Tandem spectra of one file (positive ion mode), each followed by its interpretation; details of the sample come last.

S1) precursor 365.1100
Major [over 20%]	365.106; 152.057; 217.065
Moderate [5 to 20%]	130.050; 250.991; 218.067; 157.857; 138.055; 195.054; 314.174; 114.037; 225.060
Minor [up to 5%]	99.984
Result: By mass alone: 138.055 C7H8NO2+, 130.050 C5H8NO3+. No formula scored well. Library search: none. Retention time: 0.3 min.

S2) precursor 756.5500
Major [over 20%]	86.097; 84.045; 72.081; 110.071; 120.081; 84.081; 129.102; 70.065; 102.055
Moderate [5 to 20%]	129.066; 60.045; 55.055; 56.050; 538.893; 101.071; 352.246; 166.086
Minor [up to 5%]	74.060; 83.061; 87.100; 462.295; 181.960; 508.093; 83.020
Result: By mass alone: 129.066 C5H9N2O2+, 120.081 C8H10N+, 110.071 C5H8N3+, 102.055 C4H8NO2+, 101.071 C4H9N2O+, 86.097 C5H12N+, 84.081 C5H10N+, 84.045 C4H6NO+, 72.081 C4H10N+, 70.065 C4H8N+, 60.045 C2H6NO+, 56.050 C3H6N+, 55.055 C4H7+. Candidate ion formulas, none certain: C39H74N5O9+ (95% of fragment height). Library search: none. Retention time: 4.0 min.

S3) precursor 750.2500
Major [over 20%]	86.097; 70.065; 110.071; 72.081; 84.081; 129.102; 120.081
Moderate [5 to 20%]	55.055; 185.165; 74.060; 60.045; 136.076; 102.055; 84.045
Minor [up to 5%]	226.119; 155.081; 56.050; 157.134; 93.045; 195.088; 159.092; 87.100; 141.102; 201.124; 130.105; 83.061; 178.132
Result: By mass alone: 136.076 C8H10NO+, 129.102 C6H13N2O+, 120.081 C8H10N+, 110.071 C5H8N3+, 102.055 C4H8NO2+, 86.097 C5H12N+, 84.081 C5H10N+, 84.045 C4H6NO+, 74.060 C3H8NO+, 72.081 C4H10N+, 70.065 C4H8N+, 60.045 C2H6NO+, 55.055 C4H7+. No formula scored well. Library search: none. Retention time: 4.4 min.

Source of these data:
Source: Mus musculus
MS platform: Q Exactive
Sample metadata: method: C18 reverse phase, positive ESI, Q Exactive; material: vagina; extract: methanol-water (1:1); sex: female
Project: ABX 3D Mouse Plates 17-21
